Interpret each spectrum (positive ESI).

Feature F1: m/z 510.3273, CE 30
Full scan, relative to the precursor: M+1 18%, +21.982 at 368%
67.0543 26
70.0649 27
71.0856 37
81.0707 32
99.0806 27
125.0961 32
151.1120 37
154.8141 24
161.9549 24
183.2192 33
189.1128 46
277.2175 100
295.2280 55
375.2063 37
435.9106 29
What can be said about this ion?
Tentative composition C24H48NO10+. A better scan would help confirm this. RT = 12.7 min

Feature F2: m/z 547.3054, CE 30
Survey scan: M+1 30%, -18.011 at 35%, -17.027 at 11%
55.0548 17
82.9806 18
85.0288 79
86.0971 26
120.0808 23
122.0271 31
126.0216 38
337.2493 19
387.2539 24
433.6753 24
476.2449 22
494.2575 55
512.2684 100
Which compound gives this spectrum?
Ranked ion formulas (unconfirmed): C26H47N2O8S+ 0.16. Neutral losses: H2O + NH3 to 512.2684. By mass alone: 120.0808 C8H10N+, 85.0288 C4H5O2+, 55.0548 C4H7+. RT = 12.7 min

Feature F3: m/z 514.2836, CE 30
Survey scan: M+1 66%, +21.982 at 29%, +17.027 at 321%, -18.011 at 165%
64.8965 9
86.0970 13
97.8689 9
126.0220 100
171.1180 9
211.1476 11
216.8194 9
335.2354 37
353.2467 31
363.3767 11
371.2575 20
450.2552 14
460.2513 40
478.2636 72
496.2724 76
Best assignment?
Neutral losses: H2O to 496.2724, 2 H2O to 478.2636, 3 H2O to 460.2513. By mass alone: 86.0970 C5H12N+. RT = 12.7 min

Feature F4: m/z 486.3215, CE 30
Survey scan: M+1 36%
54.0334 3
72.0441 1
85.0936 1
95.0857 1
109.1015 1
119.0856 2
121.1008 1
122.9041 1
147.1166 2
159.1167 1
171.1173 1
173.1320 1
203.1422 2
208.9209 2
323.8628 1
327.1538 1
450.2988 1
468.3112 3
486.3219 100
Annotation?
Tentatively CC1CC(=O)C2CC(O)C3C(C)(CC45OC(=O)CC3(C)C4(C)CCC34CC(C)CC(CN35)O4)C2C1 (C29H43NO5, [M+H]+). Confidence 0.52. RT = 12.7 min.
Chance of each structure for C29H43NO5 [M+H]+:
  CC1CC(=O)C2CC(O)C3C(C)(CC45OC(=O)CC3(C)C4(C)CCC34CC(C)CC(CN35)O4)C2C1, p=52%
  CC12CCC3C(CCC4(O)CC(O)CCC34C=NC3CCCCC3)C1(O)CCC2C1=CC(=O)OC1, p=7%
  CC1=CC(=O)C2CC(=O)C3C(C)(CC4N5CC(O)CC(C)CC5CCC4(C)C3(C)CC(=O)O)C2C1, p=5%
  CC1CC2CN3C4C(C(C)CC3(C1)O2)C1(C)C(=O)OC4C2(C)C3CC(C)C(O)CC3C(C)C(=O)C12, p=5%
  something else, p=31%
Annotated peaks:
  54.0334 C3H4N+
  72.0441 C3H6NO+
  95.0857 C7H11+
  109.1015 C8H13+
  119.0856 C9H11+
  121.1008 C9H13+
  147.1166 C11H15+
  159.1167 C12H15+
  171.1173 C13H15+
  173.1320 C13H17+
  203.1422 C14H19O+
  468.3112 C29H42NO4+ loss of H2O
  486.3219 C29H44NO5+ (precursor)

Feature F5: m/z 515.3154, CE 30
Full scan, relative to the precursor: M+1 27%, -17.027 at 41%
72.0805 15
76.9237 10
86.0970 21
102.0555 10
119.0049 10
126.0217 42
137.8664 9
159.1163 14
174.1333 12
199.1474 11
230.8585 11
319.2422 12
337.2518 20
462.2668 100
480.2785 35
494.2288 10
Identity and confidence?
Tentative composition C26H47N2O6S+. Confidence 0.79. RT = 12.8 min.
Annotated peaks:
  72.0805 C4H10N+
  86.0970 C5H12N+
  102.0555 C4H8NO2+
  126.0217 C2H8NO3S+
  159.1163 C12H15+
  199.1474 C15H19+
  462.2668 C26H40NO4S+ loss of 2 H2O + NH3
  480.2785 C26H42NO5S+ loss of H2O + NH3

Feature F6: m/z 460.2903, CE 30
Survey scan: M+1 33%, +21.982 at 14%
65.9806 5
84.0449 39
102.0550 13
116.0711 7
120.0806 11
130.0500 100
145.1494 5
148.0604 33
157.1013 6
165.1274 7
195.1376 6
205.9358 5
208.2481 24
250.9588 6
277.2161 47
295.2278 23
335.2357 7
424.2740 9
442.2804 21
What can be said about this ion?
Ion C23H42NO8+, likely [M+H]+ of C23H41NO8; structure open. Class: Carboxylic acids and derivatives. Confidence 0.87. RT = 12.8 min.
Chance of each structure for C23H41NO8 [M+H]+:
  O=C(O)CCCCCCCC(O)CCCCCCCCC(=O)NC(CCC(=O)O)C(=O)O (in silico), p=13%
  CCCCCCCCC1OOC(CCCCCCCC(=O)NC(CCC(=O)O)C(=O)O)O1 (in silico), p=3%
  something else, p=84%
Annotated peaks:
  84.0449 C4H6NO+
  102.0550 C4H8NO2+
  116.0711 C5H10NO2+
  120.0806 C8H10N+
  130.0500 C5H8NO3+
  148.0604 C5H10NO4+
  157.1013 C12H13+
  165.1274 C11H17O+
  195.1376 C12H19O2+
  277.2161 C18H29O2+ loss of C5H13NO6
  295.2278 C18H31O3+ loss of C5H11NO5
  442.2804 C23H40NO7+ loss of H2O

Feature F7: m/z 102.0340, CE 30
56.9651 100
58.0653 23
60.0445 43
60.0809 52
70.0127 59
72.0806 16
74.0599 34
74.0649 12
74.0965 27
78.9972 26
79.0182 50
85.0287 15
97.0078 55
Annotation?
Unassigned. The spectrum may be mixed. RT = 12.8 min

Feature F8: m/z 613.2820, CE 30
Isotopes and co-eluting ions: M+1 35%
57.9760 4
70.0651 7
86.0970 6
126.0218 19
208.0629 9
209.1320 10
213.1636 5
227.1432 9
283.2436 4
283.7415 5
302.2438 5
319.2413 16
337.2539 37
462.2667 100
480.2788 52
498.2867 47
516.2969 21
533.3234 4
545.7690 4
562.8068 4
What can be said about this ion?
Ion formula C26H49N2O10S2+; adduct and structure open. RT = 12.8 min

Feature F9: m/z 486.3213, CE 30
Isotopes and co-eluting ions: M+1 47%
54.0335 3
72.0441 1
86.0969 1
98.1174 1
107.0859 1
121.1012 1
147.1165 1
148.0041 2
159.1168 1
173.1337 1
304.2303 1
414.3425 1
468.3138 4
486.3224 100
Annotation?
Ion C29H44NO5+, likely [M+H]+ of C29H43NO5; structure open. A better scan would help confirm this. Confidence 0.70. RT = 12.8 min.
Chance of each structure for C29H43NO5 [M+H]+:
  CC1CC(=O)C2CC(O)C3C(C)(CC45OC(=O)CC3(C)C4(C)CCC34CC(C)CC(CN35)O4)C2C1, p=21%
  Delaminomycin C, CCC(O)C(C)C=CC=CC(O)CC1C=CC2CC(C)CC(C)C2C1(C)C(O)=C1C(=O)CNC1=O, p=3%
  something else, p=76%
Annotated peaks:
  54.0335 C3H4N+
  72.0441 C3H6NO+
  86.0969 C5H12N+
  107.0859 C8H11+
  121.1012 C9H13+
  147.1165 C11H15+
  159.1168 C12H15+
  486.3224 C29H44NO5+ (precursor)

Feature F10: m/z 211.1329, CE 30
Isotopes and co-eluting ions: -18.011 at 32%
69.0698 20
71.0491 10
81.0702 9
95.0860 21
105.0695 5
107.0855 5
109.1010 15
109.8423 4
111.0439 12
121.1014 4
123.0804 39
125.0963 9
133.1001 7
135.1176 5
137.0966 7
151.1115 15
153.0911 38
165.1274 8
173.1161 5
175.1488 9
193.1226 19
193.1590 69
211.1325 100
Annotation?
Ion C12H19O3+, likely [M+H]+ of C12H18O3; structure open. Confidence 0.77. RT = 12.8 min.
Annotated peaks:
  69.0698 C5H9+ loss of C7H10O3
  71.0491 C4H7O+ loss of C8H12O2
  81.0702 C6H9+ loss of C6H10O3
  95.0860 C7H11+ loss of C5H8O3
  105.0695 C8H9+ loss of C4H10O3
  107.0855 C8H11+ loss of C4H8O3
  109.1010 C8H13+ loss of C4H6O3
  111.0439 C6H7O2+ loss of C6H12O
  121.1014 C9H13+ loss of C3H6O3
  123.0804 C8H11O+ loss of C4H8O2
  125.0963 C8H13O+ loss of C4H6O2
  135.1176 C10H15+ loss of C2H4O3
  137.0966 C9H13O+ loss of C3H6O2
  151.1115 C10H15O+ loss of C2H4O2
  153.0911 C9H13O2+ loss of C3H6O
  165.1274 C11H17O+ loss of CH2O2
  193.1226 C12H17O2+ loss of H2O
  211.1325 C12H19O3+ (precursor)

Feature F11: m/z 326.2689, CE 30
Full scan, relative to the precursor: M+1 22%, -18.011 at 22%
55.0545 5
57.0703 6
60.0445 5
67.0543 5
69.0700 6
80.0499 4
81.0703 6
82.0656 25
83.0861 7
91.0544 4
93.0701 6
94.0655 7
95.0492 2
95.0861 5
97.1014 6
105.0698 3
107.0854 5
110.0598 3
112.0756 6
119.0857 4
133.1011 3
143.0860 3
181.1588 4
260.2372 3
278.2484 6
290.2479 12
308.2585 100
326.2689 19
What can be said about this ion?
A weak lead: SPB 19:3;O3, C19H35NO3, [M+H]+. Confidence 0.74. RT = 12.9 min.
Annotated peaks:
  55.0545 C4H7+
  57.0703 C4H9+
  60.0445 C2H6NO+
  67.0543 C5H7+
  69.0700 C5H9+
  81.0703 C6H9+
  82.0656 C5H8N+
  83.0861 C6H11+
  91.0544 C7H7+
  93.0701 C7H9+
  94.0655 C6H8N+
  95.0861 C7H11+
  97.1014 C7H13+
  107.0854 C8H11+
  112.0756 C6H10NO+
  181.1588 C12H21O+ loss of C7H15NO2
  278.2484 C18H32NO+ loss of CH4O2
  290.2479 C19H32NO+ loss of 2 H2O
  308.2585 C19H34NO2+ loss of H2O
  326.2689 C19H36NO3+ (precursor)

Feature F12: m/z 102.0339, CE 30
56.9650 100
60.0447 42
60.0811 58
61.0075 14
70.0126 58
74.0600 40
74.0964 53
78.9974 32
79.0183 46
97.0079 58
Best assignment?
Unknown. The spectrum may be mixed. RT = 12.9 min

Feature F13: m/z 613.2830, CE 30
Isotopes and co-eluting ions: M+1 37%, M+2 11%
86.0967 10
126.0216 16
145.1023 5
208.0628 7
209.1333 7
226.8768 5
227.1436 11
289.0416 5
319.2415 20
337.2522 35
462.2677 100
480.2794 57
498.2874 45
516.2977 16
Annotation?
Ion formula C26H49N2O10S2+; adduct and structure open. Confidence 0.93. RT = 12.9 min.
Annotated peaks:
  86.0967 C5H12N+
  126.0216 C2H8NO3S+
  209.1333 C16H17+
  227.1436 C16H19O+
  289.0416 C8H17O7S2+
  480.2794 C22H42NO10+ loss of C4H7NS2
  516.2977 C26H46NO7S+ loss of H3NO3S

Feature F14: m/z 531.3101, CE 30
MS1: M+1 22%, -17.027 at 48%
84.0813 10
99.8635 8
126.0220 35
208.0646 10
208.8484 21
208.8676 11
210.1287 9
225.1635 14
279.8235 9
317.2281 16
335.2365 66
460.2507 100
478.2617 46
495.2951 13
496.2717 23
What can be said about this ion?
[M+NH4]+ of C26H43NO7S; a weak lead is CC(CCC(=O)NCCS(=O)(=O)O)C1CCC2C3C(O)CC4CC(=O)CCC4(C)C3CC(O)C12C or something close to it. Confidence 0.63. RT = 12.9 min.
Annotated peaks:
  84.0813 C5H10N+
  126.0220 C2H8NO3S+
  208.0646 C7H14NO4S+
  210.1287 C15H16N+
  225.1635 C17H21+
  460.2507 C26H38NO4S+ loss of H9NO3
  478.2617 C26H40NO5S+ loss of 2 H2O + NH3
  496.2717 C26H42NO6S+ loss of H2O + NH3

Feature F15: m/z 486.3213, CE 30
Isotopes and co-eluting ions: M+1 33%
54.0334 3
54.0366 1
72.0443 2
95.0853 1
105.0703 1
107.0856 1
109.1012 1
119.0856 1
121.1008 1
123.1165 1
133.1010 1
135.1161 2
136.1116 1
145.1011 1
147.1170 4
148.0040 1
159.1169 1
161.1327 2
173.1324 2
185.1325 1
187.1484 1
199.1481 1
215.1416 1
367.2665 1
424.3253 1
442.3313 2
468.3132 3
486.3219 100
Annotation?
Ion C29H44NO5+, likely [M+H]+ of C29H43NO5; structure open. Confidence 0.76. RT = 12.9 min.
Annotated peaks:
  54.0334 C3H4N+
  72.0443 C3H6NO+
  95.0853 C7H11+
  105.0703 C8H9+
  107.0856 C8H11+
  109.1012 C8H13+
  119.0856 C9H11+
  121.1008 C9H13+
  123.1165 C9H15+
  133.1010 C10H13+
  135.1161 C10H15+
  136.1116 C9H14N+
  145.1011 C11H13+
  147.1170 C11H15+
  159.1169 C12H15+
  161.1327 C12H17+
  173.1324 C13H17+
  185.1325 C14H17+
  187.1484 C14H19+
  199.1481 C15H19+
  442.3313 C28H44NO3+ loss of CO2
  486.3219 C29H44NO5+ (precursor)

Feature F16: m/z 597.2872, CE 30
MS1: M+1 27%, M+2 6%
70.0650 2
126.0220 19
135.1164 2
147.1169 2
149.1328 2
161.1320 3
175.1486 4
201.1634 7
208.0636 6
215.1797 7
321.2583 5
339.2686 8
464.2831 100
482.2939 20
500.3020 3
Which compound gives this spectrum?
Ion formula C26H49N2O9S2+; adduct and structure open. RT = 12.9 min

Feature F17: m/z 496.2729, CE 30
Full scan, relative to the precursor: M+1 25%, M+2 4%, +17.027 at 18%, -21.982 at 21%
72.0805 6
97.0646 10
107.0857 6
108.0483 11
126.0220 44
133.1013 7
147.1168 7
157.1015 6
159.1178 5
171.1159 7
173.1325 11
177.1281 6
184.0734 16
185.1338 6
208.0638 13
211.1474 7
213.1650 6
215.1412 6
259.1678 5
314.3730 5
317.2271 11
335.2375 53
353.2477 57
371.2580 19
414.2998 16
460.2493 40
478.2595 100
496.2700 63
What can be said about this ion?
By mass alone: 173.1325 C13H17+, 157.1015 C12H13+, 147.1168 C11H15+, 133.1013 C10H13+, 107.0857 C8H11+, 97.0646 C6H9O+, 72.0805 C4H10N+. RT = 12.9 min

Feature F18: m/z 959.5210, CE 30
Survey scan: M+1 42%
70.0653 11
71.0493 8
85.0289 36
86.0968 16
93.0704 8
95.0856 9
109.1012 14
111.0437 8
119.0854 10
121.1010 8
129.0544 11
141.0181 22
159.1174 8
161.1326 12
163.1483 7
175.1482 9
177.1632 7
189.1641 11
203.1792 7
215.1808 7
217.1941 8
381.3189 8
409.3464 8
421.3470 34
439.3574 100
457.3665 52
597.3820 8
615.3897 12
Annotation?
By mass alone: 163.1483 C12H19+, 161.1326 C12H17+, 159.1174 C12H15+, 129.0544 C6H9O3+, 121.1010 C9H13+, 119.0854 C9H11+, 111.0437 C6H7O2+, 109.1012 C8H13+, 95.0856 C7H11+, 93.0704 C7H9+, 86.0968 C5H12N+, 85.0289 C4H5O2+, 71.0493 C4H7O+, 70.0653 C4H8N+. RT = 12.9 min

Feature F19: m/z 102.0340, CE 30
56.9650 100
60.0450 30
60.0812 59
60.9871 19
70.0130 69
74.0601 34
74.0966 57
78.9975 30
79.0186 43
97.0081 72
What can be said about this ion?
Unassigned. The spectrum may be mixed. RT = 13.0 min

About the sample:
Mass spectrometer: Thermo Q Exactive Orbitrap
Run type: pooled QC
Sample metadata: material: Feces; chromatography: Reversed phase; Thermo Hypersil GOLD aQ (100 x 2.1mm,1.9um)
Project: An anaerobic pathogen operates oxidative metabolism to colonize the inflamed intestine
